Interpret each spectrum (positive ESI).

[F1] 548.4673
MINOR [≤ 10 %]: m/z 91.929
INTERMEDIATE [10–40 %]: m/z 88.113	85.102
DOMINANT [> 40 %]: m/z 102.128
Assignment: By mass alone: 102.128 C6H16N+, 88.113 C5H14N+, 85.102 C6H13+. Candidate ion formulas, none certain: C34H62NO4+ (score 0.81, explains 72%). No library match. Elutes at 601 s.

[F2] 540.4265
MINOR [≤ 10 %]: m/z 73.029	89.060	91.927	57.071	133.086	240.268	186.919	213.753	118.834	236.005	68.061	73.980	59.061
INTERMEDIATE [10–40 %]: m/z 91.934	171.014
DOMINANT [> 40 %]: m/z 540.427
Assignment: Ion formula probably C31H58NO6+. Elutes at 619 s.

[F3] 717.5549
INTERMEDIATE [10–40 %]: m/z 91.932	86.097 [C5H12N+]	717.550 [precursor]	125.000 [C2H6O4P+]
DOMINANT [> 40 %]: m/z 184.074 [C5H15NO4P+]
Assignment: Ion formula probably C39H78N2O7P+. Elutes at 599 s.

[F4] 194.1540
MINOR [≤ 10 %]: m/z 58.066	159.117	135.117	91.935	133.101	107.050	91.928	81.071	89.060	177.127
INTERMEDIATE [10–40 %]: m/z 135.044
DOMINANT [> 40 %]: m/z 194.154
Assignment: Likely formula C12H19NO ([M+H]+, ion C12H20NO+). Elutes at 623 s.

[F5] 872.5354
INTERMEDIATE [10–40 %]: m/z 86.097 [C5H12N+]	872.535 [precursor]	125.000
DOMINANT [> 40 %]: m/z 184.074
Assignment: Ion formula probably C47H80NNaO10P+. Another ion of the same compound would help confirm this. Elutes at 612 s.

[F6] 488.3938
MINOR [≤ 10 %]: m/z 195.939	67.055 [C5H7+]	113.967
INTERMEDIATE [10–40 %]: m/z 73.029 [C3H5O2+]	59.061
DOMINANT [> 40 %]: m/z 327.253 [C19H35O4+]	57.071 [C4H9+]	91.931	127.112 [C8H15O+]
Assignment: Ion formula probably C27H54NO6+. Elutes at 593 s.

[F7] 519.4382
MINOR [≤ 10 %]: m/z 91.932
INTERMEDIATE [10–40 %]: m/z 519.439 [precursor]	74.097 [C4H12N+]
DOMINANT [> 40 %]: m/z 59.061 [C2H7N2+]
Assignment: Ion formula probably C28H59N2O6+. Another ion of the same compound would help confirm this. Elutes at 592 s.

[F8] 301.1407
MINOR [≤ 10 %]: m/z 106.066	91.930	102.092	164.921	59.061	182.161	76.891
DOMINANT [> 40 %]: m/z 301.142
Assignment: By mass alone: 106.066 C7H8N+, 59.061 C2H7N2+. Formula: undetermined. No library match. Elutes at 593 s.

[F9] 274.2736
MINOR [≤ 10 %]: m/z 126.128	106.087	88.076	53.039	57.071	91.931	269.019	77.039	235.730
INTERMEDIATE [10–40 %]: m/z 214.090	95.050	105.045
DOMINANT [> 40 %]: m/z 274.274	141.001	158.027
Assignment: Composition C16H36NO2+; not identified further. Some main peaks are unassigned, so the spectrum may be mixed. Elutes at 600 s.

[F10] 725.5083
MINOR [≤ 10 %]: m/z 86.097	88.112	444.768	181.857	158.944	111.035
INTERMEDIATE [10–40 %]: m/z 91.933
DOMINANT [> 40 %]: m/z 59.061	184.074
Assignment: By mass alone: 88.112 C5H14N+, 86.097 C5H12N+, 59.061 C2H7N2+. Formula: undetermined. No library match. Elutes at 622 s.

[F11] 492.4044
MINOR [≤ 10 %]: m/z 88.113 [C5H14N+]
INTERMEDIATE [10–40 %]: m/z 59.061	85.102 [C6H13+]
DOMINANT [> 40 %]: m/z 102.128 [C6H16N+]
Assignment: Ion formula probably C30H54NO4+. Elutes at 617 s.

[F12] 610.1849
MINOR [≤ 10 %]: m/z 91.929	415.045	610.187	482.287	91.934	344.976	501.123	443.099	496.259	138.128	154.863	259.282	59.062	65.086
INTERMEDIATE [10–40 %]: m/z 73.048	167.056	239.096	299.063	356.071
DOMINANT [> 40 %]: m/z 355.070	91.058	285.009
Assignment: Reads as siloxane background ion. Elutes at 607 s.

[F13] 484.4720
MINOR [≤ 10 %]: m/z 102.092	71.086 [C5H11+]	57.071 [C4H9+]	70.066	59.061	284.267	85.102 [C6H13+]	229.236	246.242 [C14H32NO2+]	95.086 [C7H11+]
INTERMEDIATE [10–40 %]: m/z 88.076
DOMINANT [> 40 %]: m/z 484.473 [precursor]	228.232 [C14H30NO+]	283.263 [C18H35O2+]
Assignment: Ion formula probably C30H62NO3+. Elutes at 597 s.

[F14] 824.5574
MINOR [≤ 10 %]: m/z 756.555
INTERMEDIATE [10–40 %]: m/z 86.097 [C5H12N+]	91.933	125.000
DOMINANT [> 40 %]: m/z 184.074
Assignment: Probably PC 36:2, C44H84NO8P, as [M+K]+. Another ion of the same compound would help confirm this. Elutes at 586 s.

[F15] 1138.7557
MINOR [≤ 10 %]: m/z 785.352 [C45H53O12+]	843.532 [C48H75O12+]	564.228	787.480 [C48H67O9+]	415.175 [C23H27O7+]	220.178	471.238	86.097	897.478 [C53H69O12+]
INTERMEDIATE [10–40 %]: m/z 675.349	107.050 [C7H7O+]	1138.763 [precursor]	619.291	184.074	149.059 [C9H9O2+]	841.411	83.050 [C5H7O+]	729.291 [C41H45O12+]
DOMINANT [> 40 %]: m/z 219.174 [C15H23O+]	563.225	163.112 [C11H15O+]	731.414 [C44H59O9+]
Assignment: Ion formula probably C69H104NO12+. Elutes at 605 s.

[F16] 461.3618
MINOR [≤ 10 %]: m/z 99.117 [C7H15+]
INTERMEDIATE [10–40 %]: m/z 91.933	102.128
DOMINANT [> 40 %]: m/z 59.061	85.102 [C6H13+]	71.086 [C5H11+]	149.024 [C8H5O3+]	57.071 [C4H9+]
Assignment: Composition C29H49O4+; not identified further. Likely class: Benzene and substituted derivatives. Elutes at 595 s.

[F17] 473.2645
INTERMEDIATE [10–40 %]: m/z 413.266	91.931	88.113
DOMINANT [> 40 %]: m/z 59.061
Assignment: By mass alone: 88.113 C5H14N+, 59.061 C2H7N2+. Candidate ion formulas, none certain: C26H37N2O6+ (score 0.10, explains 68%). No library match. Elutes at 612 s.

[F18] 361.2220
MINOR [≤ 10 %]: m/z 301.141	259.154 [C13H23O5+]	157.013 [C6H5O5+]
INTERMEDIATE [10–40 %]: m/z 91.932
DOMINANT [> 40 %]: m/z 129.019 [C5H5O4+]	185.081 [C9H13O4+]
Assignment: Likely Tributyl citrate, CCCCOC(=O)CC(O)(CC(=O)OCCCC)C(=O)OCCCC or a close isomer (C18H32O7, [M+H]+). Likely class: Carboxylic acids and derivatives. Elutes at 588 s.
Candidates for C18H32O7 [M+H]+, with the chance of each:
- Tributyl citrate, CCCCOC(=O)CC(O)(CC(=O)OCCCC)C(=O)OCCCC 0.45
- tris(2-methylpropyl) 2-hydroxypropane-1,2,3-tricarboxylate, CC(C)COC(=O)CC(O)(CC(=O)OCC(C)C)C(=O)OCC(C)C 0.05
- none of these 0.50

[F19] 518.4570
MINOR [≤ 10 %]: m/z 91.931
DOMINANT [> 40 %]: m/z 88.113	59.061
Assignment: By mass alone: 88.113 C5H14N+, 59.061 C2H7N2+. Formula: undetermined. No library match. Elutes at 616 s.

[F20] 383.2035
MINOR [≤ 10 %]: m/z 59.061	87.045 [C4H7O2+]	59.050 [C3H7O+]	107.050 [C7H7O+]	327.142 [C14H24NaO7+]	97.102 [C7H13+]	83.086 [C6H11+]	91.933	377.063	95.086 [C7H11+]	343.339	125.964	64.991	53.895	238.034	57.028	62.922
INTERMEDIATE [10–40 %]: m/z 103.076 [C5H11O2+ from *C(=O)OCCCC]	81.071 [C6H9+]
DOMINANT [> 40 %]: m/z 383.204 [precursor]
Assignment: [M+Na]+ of C18H32O7, probably Tributyl citrate, CCCCOC(=O)CC(O)(CC(=O)OCCCC)C(=O)OCCCC. A better scan would help confirm this. Elutes at 591 s.
Candidates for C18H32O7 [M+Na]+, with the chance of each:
- Tributyl citrate, CCCCOC(=O)CC(O)(CC(=O)OCCCC)C(=O)OCCCC 0.72
- none of these 0.28

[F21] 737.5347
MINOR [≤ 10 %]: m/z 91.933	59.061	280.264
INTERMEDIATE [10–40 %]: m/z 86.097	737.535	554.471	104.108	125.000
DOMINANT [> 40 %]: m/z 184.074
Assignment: By mass alone: 104.108 C5H14NO+, 86.097 C5H12N+, 59.061 C2H7N2+. Formula: undetermined. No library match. Elutes at 613 s.

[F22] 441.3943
MINOR [≤ 10 %]: m/z 132.932	88.112	315.869	91.936	87.045 [C4H7O2+]	92.125	268.889	212.172	192.141	328.818	117.077
INTERMEDIATE [10–40 %]: m/z 111.044 [C6H7O2+]	129.055 [C6H9O3+]	101.060 [C5H9O2+]	91.931	147.066 [C6H11O4+]	57.071 [C4H9+]	85.102 [C6H13+]
DOMINANT [> 40 %]: m/z 59.061	71.086 [C5H11+]
Assignment: Likely formula C27H52O4 ([M+H]+, ion C27H53O4+). Likely class: Fatty Acyls. Elutes at 585 s.
Candidates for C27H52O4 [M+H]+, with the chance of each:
- CCCCCCCCCCCCCOC(=O)CCCCC(=O)OCCCCCCCC (in silico) 0.14
- none of these 0.86

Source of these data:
Organism: Homo sapiens
MS platform: Q-Exactive
Preparation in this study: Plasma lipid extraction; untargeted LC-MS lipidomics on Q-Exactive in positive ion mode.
Method: positive mode LC-MS, Q-Exactive
Clinical group: early-stage lung cancer
Material: plasma
Data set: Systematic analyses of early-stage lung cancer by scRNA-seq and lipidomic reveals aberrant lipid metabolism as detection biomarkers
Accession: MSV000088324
